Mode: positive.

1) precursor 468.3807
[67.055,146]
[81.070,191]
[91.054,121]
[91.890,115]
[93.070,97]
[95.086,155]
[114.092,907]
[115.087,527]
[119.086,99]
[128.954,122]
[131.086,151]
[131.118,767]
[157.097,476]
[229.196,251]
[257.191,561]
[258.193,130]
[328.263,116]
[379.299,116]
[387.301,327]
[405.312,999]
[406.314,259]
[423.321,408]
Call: Fragments with one fitting formula: 157.097 C7H13N2O2+, 131.118 C6H15N2O+, 131.086 C10H11+, 119.086 C9H11+, 115.087 C5H11N2O+, 114.092 C6H12NO+, 95.086 C7H11+, 93.070 C7H9+, 91.054 C7H7+, 81.070 C6H9+, 67.055 C5H7+. No formula scored well. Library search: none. RT 251 s.

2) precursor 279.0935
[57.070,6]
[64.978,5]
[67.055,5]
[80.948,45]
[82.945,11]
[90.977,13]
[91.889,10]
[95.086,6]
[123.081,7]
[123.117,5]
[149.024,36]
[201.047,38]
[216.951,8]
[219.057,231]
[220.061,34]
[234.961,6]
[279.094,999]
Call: Best ion formula, uncertain: C18H16OP+. RT 251 s.

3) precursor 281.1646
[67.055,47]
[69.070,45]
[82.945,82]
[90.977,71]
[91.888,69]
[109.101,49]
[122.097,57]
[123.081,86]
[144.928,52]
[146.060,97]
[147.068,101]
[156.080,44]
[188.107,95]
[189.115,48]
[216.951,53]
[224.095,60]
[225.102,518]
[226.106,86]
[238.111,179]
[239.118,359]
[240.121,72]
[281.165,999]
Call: Best ion formula, uncertain: C18H21N2O+. RT 267 s.
Peaks:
  m/z 67.055 C5H7+
  m/z 69.070 C5H9+
  m/z 109.101 C8H13+ (C10H8N2O lost)
  m/z 122.097 C8H12N+ (C10H9NO lost)
  m/z 123.081 C8H11O+ (C10H10N2 lost)
  m/z 146.060 C9H8NO+ (C9H13N lost)
  m/z 147.068 C9H9NO+•
  m/z 156.080 C11H10N+ (C7H11NO lost)
  m/z 188.107 C12H14NO+ (C6H7N lost)
  m/z 224.095 C14H12N2O+•
  m/z 225.102 C14H13N2O+ (C4H8 lost)
  m/z 238.111 C15H14N2O+•
  m/z 239.118 C15H15N2O+ (C3H6 lost)
  m/z 281.165 C18H21N2O+ precursor

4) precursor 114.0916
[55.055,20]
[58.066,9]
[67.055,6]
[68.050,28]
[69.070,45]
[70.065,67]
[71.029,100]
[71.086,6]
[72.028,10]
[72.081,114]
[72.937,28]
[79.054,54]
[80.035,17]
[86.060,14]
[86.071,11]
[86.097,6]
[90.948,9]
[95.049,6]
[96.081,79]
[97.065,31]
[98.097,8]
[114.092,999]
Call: C6H12NO+; most likely C6H11NO as [M+H]+. No structure assigned. RT 253 s.
Peaks:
  m/z 55.055 C4H7+ (C2H5NO lost)
  m/z 58.066 C3H8N+ (C3H4O lost)
  m/z 67.055 C5H7+ (CH5NO lost)
  m/z 68.050 C4H6N+ (C2H6O lost)
  m/z 69.070 C5H9+ (CH3NO lost)
  m/z 70.065 C4H8N+ (C2H4O lost)
  m/z 71.086 C5H11+ (HNCO lost)
  m/z 72.081 C4H10N+ (C2H2O lost)
  m/z 79.054 C6H7+ (H2O + NH3 lost)
  m/z 86.060 C4H8NO+ (C2H4 lost)
  m/z 86.097 C5H12N+ (CO lost)
  m/z 96.081 C6H10N+ (H2O lost)
  m/z 97.065 C6H9O+ (NH3 lost)
  m/z 114.092 C6H12NO+ precursor

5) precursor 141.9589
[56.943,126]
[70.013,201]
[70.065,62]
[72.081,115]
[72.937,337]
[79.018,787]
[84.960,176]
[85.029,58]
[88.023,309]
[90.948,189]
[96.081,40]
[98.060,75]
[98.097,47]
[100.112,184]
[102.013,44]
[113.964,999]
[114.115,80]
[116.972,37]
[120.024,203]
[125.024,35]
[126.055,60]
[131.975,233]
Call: Probably not a sample metabolite as such: iron adduct ion, FeC3H4NO2+. RT 257 s.

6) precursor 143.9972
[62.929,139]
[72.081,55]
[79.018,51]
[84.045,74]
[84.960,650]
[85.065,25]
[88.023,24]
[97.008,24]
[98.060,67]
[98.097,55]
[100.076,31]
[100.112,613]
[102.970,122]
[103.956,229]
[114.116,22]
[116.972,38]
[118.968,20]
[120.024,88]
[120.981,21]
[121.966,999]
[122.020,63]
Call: Fragments with one fitting formula: 79.018 C5H3O+. No formula scored well. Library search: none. RT 255 s.

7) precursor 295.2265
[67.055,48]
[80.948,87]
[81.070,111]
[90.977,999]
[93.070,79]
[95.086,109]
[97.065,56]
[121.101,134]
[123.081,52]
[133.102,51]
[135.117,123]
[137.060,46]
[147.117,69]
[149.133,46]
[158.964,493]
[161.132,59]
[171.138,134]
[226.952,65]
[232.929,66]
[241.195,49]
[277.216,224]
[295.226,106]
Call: C18H31O3+; most likely C18H30O3 as [M+H]+. No structure assigned. Some main peaks are unassigned, so the spectrum may be mixed. RT 262 s.

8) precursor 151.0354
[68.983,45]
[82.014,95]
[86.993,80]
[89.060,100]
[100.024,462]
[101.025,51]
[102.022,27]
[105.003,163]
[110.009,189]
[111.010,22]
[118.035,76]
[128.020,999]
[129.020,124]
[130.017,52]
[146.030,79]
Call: Probably not a sample metabolite as such: magnesium adduct ion, MgC5H7N2O2+. RT 256 s.

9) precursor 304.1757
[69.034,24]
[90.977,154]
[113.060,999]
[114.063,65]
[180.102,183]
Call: [M+NH4]+ of C14H22O6; best candidate, uncertain: C=C(C)C(=O)OCCOCCOCCOC(=O)C(=C)C. RT 260 s.
Candidates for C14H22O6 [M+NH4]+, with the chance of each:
  C=C(C)C(=O)OCCOCCOCCOC(=O)C(=C)C, p=0.51
  C=C(C)C(=O)OC(C)OC(C)OC(C)OC(=O)C(=C)C, p=0.03
  something else, p=0.46
Peaks:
  m/z 113.060 C6H9O2+ (C8H17NO4 lost)

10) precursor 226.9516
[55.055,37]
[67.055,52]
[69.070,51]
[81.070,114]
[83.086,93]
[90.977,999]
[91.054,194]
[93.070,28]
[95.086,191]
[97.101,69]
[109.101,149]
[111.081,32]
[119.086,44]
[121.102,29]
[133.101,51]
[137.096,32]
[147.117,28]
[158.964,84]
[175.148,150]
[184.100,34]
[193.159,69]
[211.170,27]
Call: Probably not a sample metabolite as such: salt cluster ion, C3HO4F3Na3+. This scan alone may not settle the call. RT 266 s.

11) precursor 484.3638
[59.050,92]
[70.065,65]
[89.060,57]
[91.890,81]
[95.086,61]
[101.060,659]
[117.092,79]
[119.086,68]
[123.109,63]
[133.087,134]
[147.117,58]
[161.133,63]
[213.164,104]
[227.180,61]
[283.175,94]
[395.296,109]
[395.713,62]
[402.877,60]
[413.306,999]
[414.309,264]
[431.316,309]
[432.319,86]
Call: [M+NH4]+ of C27H46O6; probably CC(CCCC(CO)C(=O)O)C1CCC2C3C(O)CC4CC(O)CCC4(C)C3CC(O)C12C or a near isomer. Likely class: Steroids and steroid derivatives. RT 259 s.
Candidates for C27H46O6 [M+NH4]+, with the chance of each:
  CC(CCC(=O)OCCCO)C1CCC2C3C(O)CC4CC(O)CCC4(C)C3CC(O)C12C, p=0.11
  CC(CCCC(CO)C(=O)O)C1CCC2C3C(O)CC4CC(O)CCC4(C)C3CC(O)C12C, p=0.03
  CC(CCC(O)C(C)C(=O)O)C1CCC2C3C(O)CC4CC(O)CCC4(C)C3CC(O)C12C, p=0.03
  something else, p=0.83
Peaks:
  m/z 59.050 C3H7O+
  m/z 95.086 C7H11+
  m/z 101.060 C5H9O2+
  m/z 117.092 C6H13O2+
  m/z 119.086 C9H11+
  m/z 147.117 C11H15+
  m/z 161.133 C12H17+
  m/z 213.164 C16H21+
  m/z 227.180 C17H23+
  m/z 395.296 C27H39O2+ (H11NO4 lost)
  m/z 413.306 C27H41O3+ (H9NO3 lost)
  m/z 431.316 C27H43O4+ (2 H2O + NH3 lost)

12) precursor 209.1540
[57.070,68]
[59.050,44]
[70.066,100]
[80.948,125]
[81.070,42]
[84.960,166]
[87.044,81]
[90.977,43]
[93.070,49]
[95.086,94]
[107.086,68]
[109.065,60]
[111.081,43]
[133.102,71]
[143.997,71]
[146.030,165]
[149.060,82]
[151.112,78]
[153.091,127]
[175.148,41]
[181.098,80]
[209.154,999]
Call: Losses from the precursor: C4H8 to 153.091. Fragments with one fitting formula: 153.091 C9H13O2+, 151.112 C10H15O+, 133.102 C10H13+, 111.081 C7H11O+, 109.065 C7H9O+, 107.086 C8H11+, 95.086 C7H11+, 93.070 C7H9+, 87.044 C4H7O2+, 81.070 C6H9+, 59.050 C3H7O+, 57.070 C4H9+. No formula scored well. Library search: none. RT 260 s.

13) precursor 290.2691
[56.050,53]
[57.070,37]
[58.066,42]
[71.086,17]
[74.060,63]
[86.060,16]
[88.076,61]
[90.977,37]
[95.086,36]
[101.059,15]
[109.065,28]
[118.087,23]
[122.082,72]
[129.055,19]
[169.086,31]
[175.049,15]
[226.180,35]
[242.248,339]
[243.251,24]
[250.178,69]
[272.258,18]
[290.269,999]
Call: C16H36NO3+; most likely C16H35NO3 as [M+H]+. No structure assigned. Likely class: Organonitrogen compounds. RT 255 s.
Candidates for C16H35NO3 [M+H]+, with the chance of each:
  N,N-bis(2-hydroxyethyl)dodecan-1-amine oxide, CCCCCCCCCCCC[N+]([O-])(CCO)CCO, p=0.49
  something else, p=0.51
Peaks:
  m/z 56.050 C3H6N+
  m/z 57.070 C4H9+
  m/z 58.066 C3H8N+
  m/z 71.086 C5H11+
  m/z 74.060 C3H8NO+
  m/z 86.060 C4H8NO+
  m/z 88.076 C4H10NO+
  m/z 95.086 C7H11+ (C9H25NO3 lost)
  m/z 101.059 C5H9O2+ (C11H27NO lost)
  m/z 109.065 C7H9O+ (C9H27NO2 lost)
  m/z 118.087 C5H12NO2+ (C11H24O lost)
  m/z 122.082 C4H12NO3+ (C12H24 lost)
  m/z 242.248 C15H32NO+ (CH4O2 lost)
  m/z 272.258 C16H34NO2+ (H2O lost)
  m/z 290.269 C16H36NO3+ precursor

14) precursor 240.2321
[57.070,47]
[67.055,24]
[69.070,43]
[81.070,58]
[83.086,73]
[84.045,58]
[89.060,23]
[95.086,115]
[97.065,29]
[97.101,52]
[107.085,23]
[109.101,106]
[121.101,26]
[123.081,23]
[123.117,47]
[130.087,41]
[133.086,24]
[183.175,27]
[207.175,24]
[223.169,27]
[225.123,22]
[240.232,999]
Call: Best ion formula, uncertain: C15H30NO+. RT 252 s.
Peaks:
  m/z 57.070 C4H9+ (C11H21NO lost)
  m/z 67.055 C5H7+ (C10H23NO lost)
  m/z 69.070 C5H9+ (C10H21NO lost)
  m/z 81.070 C6H9+ (C9H21NO lost)
  m/z 83.086 C6H11+ (C9H19NO lost)
  m/z 84.045 C4H6NO+ (C11H24 lost)
  m/z 95.086 C7H11+ (C8H19NO lost)
  m/z 97.065 C6H9O+ (C9H21N lost)
  m/z 97.101 C7H13+ (C8H17NO lost)
  m/z 107.085 C8H11+ (C7H19NO lost)
  m/z 109.101 C8H13+ (C7H17NO lost)
  m/z 121.101 C9H13+ (C6H17NO lost)
  m/z 123.081 C8H11O+ (C7H19N lost)
  m/z 123.117 C9H15+ (C6H15NO lost)
  m/z 183.175 C12H23O+ (C3H7N lost)
  m/z 240.232 C15H30NO+ precursor

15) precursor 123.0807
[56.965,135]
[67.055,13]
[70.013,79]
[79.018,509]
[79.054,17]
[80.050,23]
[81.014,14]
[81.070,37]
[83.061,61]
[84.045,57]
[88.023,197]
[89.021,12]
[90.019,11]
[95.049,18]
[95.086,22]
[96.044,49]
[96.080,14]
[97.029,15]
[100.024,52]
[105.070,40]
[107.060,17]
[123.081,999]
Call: C8H11O+; most likely C8H10O as [M+H]+. No structure assigned. RT 257 s.

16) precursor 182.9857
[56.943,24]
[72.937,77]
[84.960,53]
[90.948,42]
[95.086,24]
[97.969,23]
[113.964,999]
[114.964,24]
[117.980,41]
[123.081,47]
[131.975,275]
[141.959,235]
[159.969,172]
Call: Likely inorganic or metal-containing ion. RT 264 s.

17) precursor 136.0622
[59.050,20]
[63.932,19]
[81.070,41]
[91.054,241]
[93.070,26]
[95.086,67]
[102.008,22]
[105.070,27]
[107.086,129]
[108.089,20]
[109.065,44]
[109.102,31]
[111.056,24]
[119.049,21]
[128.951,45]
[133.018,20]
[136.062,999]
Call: Best ion formula, uncertain: C5H6N5+. This scan alone may not settle the call. RT 251 s.

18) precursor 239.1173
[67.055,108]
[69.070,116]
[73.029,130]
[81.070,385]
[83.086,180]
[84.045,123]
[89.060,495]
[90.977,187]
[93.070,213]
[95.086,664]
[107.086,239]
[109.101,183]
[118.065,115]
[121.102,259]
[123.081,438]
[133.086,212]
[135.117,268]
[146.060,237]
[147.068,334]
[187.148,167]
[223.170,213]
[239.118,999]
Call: Best ion formula, uncertain: C15H15N2O+. This scan alone may not settle the call. RT 264 s.
Peaks:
  m/z 67.055 C5H7+ (C10H8N2O lost)
  m/z 69.070 C5H9+ (C10H6N2O lost)
  m/z 81.070 C6H9+ (C9H6N2O lost)
  m/z 84.045 C4H6NO+ (C11H9N lost)
  m/z 93.070 C7H9+ (C8H6N2O lost)
  m/z 95.086 C7H11+ (C8H4N2O lost)
  m/z 107.086 C8H11+ (C7H4N2O lost)
  m/z 118.065 C8H8N+ (C7H7NO lost)
  m/z 123.081 C8H11O+ (C7H4N2 lost)
  m/z 146.060 C9H8NO+ (C6H7N lost)
  m/z 147.068 C9H9NO+•
  m/z 239.118 C15H15N2O+ precursor

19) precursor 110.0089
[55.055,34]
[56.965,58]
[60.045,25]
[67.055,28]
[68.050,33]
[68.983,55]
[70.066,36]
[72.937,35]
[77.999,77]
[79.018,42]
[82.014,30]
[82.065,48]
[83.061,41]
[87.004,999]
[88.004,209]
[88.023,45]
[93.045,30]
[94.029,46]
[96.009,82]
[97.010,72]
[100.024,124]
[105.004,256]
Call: Probably not a sample metabolite as such: magnesium adduct ion, MgC3H4NO2+. RT 260 s.

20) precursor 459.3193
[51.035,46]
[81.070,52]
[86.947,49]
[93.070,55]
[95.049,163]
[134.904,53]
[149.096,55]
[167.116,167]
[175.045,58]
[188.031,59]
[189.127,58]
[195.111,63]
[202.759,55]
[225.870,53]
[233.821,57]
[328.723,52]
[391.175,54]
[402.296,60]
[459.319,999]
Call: C25H44N2NaO4+; most likely C25H44N2O4 as [M+Na]+. No structure assigned. Another ion of the same compound would help confirm this. RT 263 s.
Peaks:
  m/z 81.070 C6H9+
  m/z 93.070 C7H9+
  m/z 95.049 C6H7O+
  m/z 149.096 C10H13O+
  m/z 167.116 C7H16N2NaO+
  m/z 189.127 C13H17O+
  m/z 195.111 C8H16N2NaO2+
  m/z 459.319 C25H44N2NaO4+ precursor

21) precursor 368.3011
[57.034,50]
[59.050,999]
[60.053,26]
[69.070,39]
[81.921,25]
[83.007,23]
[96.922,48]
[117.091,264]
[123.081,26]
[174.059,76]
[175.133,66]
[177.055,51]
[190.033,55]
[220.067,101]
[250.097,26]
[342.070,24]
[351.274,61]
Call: C18H42NO6+; most likely C18H38O6 as [M+NH4]+. No structure assigned. Likely class: Organooxygen compounds. RT 259 s.
Candidates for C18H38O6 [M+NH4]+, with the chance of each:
  CCCOC(C)COC(C)COC(C)COC(C)COC(C)CO, p=0.18
  CC(O)COC(C)COC(C)COC(C)COC(C)COC(C)C (in silico), p=0.13
  CCCOCC(C)OCC(C)OCC(C)OCC(C)OCC(C)O, p=0.08
  CC(C)OC(C)COC(C)COC(C)COC(C)COC(C)CO, p=0.03
  something else, p=0.58
Peaks:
  m/z 57.034 C3H5O+
  m/z 59.050 C3H7O+
  m/z 117.091 C6H13O2+
  m/z 175.133 C9H19O3+ (C9H23NO3 lost)
  m/z 351.274 C18H39O6+ (NH3 lost)

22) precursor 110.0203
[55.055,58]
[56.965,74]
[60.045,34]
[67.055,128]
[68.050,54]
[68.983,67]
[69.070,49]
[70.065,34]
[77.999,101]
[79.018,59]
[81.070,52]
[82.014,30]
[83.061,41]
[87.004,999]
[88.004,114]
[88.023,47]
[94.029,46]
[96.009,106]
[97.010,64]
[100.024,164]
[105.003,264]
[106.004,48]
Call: Probably not a sample metabolite as such: magnesium adduct ion, MgC2H4N3O+. RT 250 s.

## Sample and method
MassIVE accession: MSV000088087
